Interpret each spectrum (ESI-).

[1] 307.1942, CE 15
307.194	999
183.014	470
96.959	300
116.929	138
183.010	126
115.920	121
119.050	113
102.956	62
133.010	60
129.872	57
Ion formula probably C18H27O4-. A better scan would help confirm this. Some main peaks are unassigned, so the spectrum may be mixed. Elutes at 8.9 min.

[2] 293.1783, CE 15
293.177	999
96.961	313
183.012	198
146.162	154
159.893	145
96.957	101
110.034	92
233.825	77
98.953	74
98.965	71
Ion formula probably C14H29O4S-. Elutes at 9.0 min.

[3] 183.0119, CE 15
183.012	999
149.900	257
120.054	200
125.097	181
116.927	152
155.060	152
Ion formula probably C8H7O3S-. Possibly formed in the source. Elutes at 8.5 min.

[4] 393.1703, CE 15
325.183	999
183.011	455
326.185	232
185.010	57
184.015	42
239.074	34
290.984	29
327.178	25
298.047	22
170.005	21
[M-H+HCOONa]- of C18H30O3S; a weak lead is 4-dodecan-6-ylbenzenesulfonic acid, CCCCCCC(CCCCC)c1ccc(S(=O)(=O)O)cc1 or something close to it. Likely class: Benzene and substituted derivatives. This ion alone may not settle the call. Elutes at 8.4 min.

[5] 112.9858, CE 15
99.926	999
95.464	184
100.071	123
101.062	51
Likely inorganic or metal-containing ion. Elutes at 10.2 min.

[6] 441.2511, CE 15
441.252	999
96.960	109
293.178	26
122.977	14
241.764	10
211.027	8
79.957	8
[M-H]- of C20H42O8S; a weak lead is CCCCCCCCCCCCOCCOCCOCCOCCOS(=O)(=O)O or something close to it. Likely class: Organic sulfuric acids and derivatives. Elutes at 8.5 min.
Possible structures for C20H42O8S [M-H]- (probability): CCCCCCCCCCCCOCCOCCOCCOCCOS(=O)(=O)O (56%) | something else (44%)

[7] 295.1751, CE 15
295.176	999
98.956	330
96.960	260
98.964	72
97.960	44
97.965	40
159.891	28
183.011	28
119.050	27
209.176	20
Likely inorganic or metal-containing ion. Elutes at 8.3 min.

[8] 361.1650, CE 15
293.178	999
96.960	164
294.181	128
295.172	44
[M-H+HCOONa]- of C14H30O4S; a weak lead is sodium-tetradecyl-sulfate, CCCCC(CC)CCC(CC(C)C)OS(=O)(=O)O or something close to it. This ion alone may not settle the call. Elutes at 8.4 min.

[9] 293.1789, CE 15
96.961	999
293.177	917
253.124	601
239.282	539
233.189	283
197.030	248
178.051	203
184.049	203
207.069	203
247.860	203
Fragment formulas: 207.069 C8H15O4S-, 96.961 HO4S-. Likely formula C14H30O4S ([M-H]-, ion C14H29O4S-). Some main peaks are unassigned, so the spectrum may be mixed. Elutes at 9.4 min.

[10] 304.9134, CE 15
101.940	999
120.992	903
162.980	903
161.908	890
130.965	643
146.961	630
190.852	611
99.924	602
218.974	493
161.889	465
Likely inorganic or metal-containing ion. A better scan would help confirm this. Elutes at 13.5 min.

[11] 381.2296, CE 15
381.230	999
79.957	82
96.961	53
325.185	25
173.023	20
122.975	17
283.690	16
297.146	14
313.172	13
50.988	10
Ranked ion formulas (unconfirmed): C18H37O6S- (score 0.11, explains 37%). Elutes at 12.8 min.

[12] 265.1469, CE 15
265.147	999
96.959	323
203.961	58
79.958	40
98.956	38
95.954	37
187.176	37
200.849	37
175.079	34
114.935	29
Ion formula probably C12H25O4S-. A better scan would help confirm this. Elutes at 11.5 min.
Possible structures for C12H26O4S [M-H]- (probability): Dodecyl sulfate, CCCCCCCCCCCCOS(=O)(=O)O (21%) | dodecan-4-yl hydrogen sulfate, CCCCCCCCC(CCC)OS(=O)(=O)O (3%) | dodecan-5-yl hydrogen sulfate, CCCCCCCC(CCCC)OS(=O)(=O)O (3%) | something else (73%)

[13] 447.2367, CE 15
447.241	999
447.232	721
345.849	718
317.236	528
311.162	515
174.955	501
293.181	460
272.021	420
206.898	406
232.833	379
Ion formula probably C25H35O7-. A better scan would help confirm this. Some main peaks are unassigned, so the spectrum may be mixed. Elutes at 8.2 min.

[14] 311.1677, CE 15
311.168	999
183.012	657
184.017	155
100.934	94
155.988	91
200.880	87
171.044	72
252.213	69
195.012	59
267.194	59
Likely formula C17H28O3S ([M-H]-, ion C17H27O3S-). Likely class: Benzene and substituted derivatives. Elutes at 8.1 min.
Possible structures for C17H28O3S [M-H]- (probability): 4-undecylbenzenesulfonic acid, CCCCCCCCCCCc1ccc(S(=O)(=O)O)cc1 (37%) | 4-undecan-3-ylbenzenesulfonic acid, CCCCCCCCC(CC)c1ccc(S(=O)(=O)O)cc1 (3%) | something else (60%)

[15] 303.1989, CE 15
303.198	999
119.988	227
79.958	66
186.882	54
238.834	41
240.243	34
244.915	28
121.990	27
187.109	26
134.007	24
Ranked ion formulas (unconfirmed): C16H31O3S- (score 0.09, explains 29%). Elutes at 11.7 min.

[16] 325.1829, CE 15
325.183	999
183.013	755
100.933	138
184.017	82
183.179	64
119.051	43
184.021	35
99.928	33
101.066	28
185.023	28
Probably not a sample metabolite as such: iron adduct ion, FeC12H33N2O4-. Elutes at 10.0 min.

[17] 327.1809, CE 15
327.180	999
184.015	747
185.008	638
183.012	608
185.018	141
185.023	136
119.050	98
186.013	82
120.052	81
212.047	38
Ion formula probably C18H29O3S-. The selected precursor is its M+2 isotope peak. Elutes at 8.9 min.

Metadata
Acquired on: Waters SYNAPT G2-S
